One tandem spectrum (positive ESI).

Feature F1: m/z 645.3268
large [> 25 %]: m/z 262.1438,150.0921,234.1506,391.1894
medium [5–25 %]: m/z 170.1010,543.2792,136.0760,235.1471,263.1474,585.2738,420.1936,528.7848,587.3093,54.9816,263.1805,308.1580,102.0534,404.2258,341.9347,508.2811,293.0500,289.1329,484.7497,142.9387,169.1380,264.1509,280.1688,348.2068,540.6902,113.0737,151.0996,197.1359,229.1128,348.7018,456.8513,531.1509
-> Fragments with one fitting formula: 150.0921 C9H12NO+, 136.0760 C8H10NO+. Possible markers: 136.0760 (tyrosine immonium). Formula: undetermined. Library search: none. RT 5.1 min.

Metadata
Species named by the depositors: Porites
Mass spectrometer: maXis
Run details: method: maXis QTOF
Data set: Coral Interface Metabolomics
Repository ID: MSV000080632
